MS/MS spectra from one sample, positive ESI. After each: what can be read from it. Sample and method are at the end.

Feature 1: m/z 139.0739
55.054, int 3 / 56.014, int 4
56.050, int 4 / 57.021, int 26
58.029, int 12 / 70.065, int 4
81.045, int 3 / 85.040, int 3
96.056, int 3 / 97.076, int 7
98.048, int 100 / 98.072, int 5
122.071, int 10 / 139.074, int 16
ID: Small ions: 122.071 C6H8N3+, 98.072 C4H8N3+, 97.076 C5H9N2+. No formula scored well. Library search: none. RT 1279 s.

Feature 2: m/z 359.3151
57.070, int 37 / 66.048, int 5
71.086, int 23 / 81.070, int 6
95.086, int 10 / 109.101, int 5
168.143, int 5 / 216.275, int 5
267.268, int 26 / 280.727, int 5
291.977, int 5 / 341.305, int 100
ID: Probably MG 18:0, C21H42O4, as [M+H]+. (p = 0.73). RT 1280 s.
Peaks: 57.070: C4H9+; 71.086: C5H11+; 81.070: C6H9+; 95.086: C7H11+; 109.101: C8H13+; 267.268: C18H35O+ (loss of C3H8O3); 341.305: C21H41O3+ (loss of H2O)

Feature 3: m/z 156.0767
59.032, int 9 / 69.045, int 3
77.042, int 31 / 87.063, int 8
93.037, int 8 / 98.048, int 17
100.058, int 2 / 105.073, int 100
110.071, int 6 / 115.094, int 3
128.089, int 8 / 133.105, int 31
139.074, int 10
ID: Tentative composition C6H10N3O2+. A better scan would help confirm this. Some main peaks are unassigned, so the spectrum may be mixed. RT 1280 s.

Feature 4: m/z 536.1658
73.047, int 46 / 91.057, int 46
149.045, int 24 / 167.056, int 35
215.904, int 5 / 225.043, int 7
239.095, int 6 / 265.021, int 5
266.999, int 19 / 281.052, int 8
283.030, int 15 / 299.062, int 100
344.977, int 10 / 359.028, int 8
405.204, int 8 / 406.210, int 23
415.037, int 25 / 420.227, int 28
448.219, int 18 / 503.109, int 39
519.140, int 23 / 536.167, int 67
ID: Reads as siloxane background ion. (p = 0.95). RT 1281 s.

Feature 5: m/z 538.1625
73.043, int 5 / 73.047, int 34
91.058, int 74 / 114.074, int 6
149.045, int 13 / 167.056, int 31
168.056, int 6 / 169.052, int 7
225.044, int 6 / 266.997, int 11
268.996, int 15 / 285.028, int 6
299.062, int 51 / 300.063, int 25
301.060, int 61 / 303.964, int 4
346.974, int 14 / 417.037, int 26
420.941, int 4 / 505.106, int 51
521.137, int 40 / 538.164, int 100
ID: Tentative composition C29H29ClNO7+. RT 1282 s.

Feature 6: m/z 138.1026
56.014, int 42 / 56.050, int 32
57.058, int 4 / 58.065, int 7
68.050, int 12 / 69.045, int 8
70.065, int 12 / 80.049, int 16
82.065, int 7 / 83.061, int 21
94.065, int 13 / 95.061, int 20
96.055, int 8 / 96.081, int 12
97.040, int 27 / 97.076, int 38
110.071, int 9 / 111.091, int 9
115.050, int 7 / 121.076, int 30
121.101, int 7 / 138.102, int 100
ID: Ion formula C7H12N3+; adduct and structure open. (p = 1.00). RT 1288 s.
Peaks: 56.050: C3H6N+ (loss of C4H6N2); 58.065: C3H8N+ (loss of C4H4N2); 68.050: C4H6N+ (loss of C3H6N2); 69.045: C3H5N2+ (loss of C4H7N); 70.065: C4H8N+ (loss of C3H4N2); 80.049: C5H6N+ (loss of C2H6N2); 82.065: C5H8N+ (loss of C2H4N2); 83.061: C4H7N2+ (loss of C3H5N); 94.065: C6H8N+ (loss of CH4N2); 95.061: C5H7N2+ (loss of C2H5N); 96.055: C4H6N3+ (loss of C3H6); 96.081: C6H10N+ (loss of CH2N2); 97.076: C5H9N2+ (loss of C2H3N); 110.071: C5H8N3+ (loss of C2H4); 111.091: C6H11N2+ (loss of HCN); 121.076: C7H9N2+ (loss of NH3); 138.102: C7H12N3+ (precursor)

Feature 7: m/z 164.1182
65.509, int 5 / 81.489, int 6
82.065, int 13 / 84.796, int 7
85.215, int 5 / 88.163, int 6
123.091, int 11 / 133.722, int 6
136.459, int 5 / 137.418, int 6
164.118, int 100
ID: Ion formula C9H14N3+; adduct and structure open. RT 1291 s.

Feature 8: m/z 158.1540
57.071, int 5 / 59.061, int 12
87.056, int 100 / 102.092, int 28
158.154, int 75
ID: Likely formula C9H19NO ([M+H]+, ion C9H20NO+). RT 1296 s.

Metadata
Organism: Camellia sinensis
MS platform: Thermo Q-Exactive Focus
Factory: China Tuhsu Yunnan Tea Imp.&Exp. Co. Ltd Kunming Tea Factory
Material: dark tea leaves
Time: 3 years storage
Treatment: Pu-erh tea
Dataset: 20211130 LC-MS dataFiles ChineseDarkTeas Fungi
Keywords: Chinese dark teas, fungi
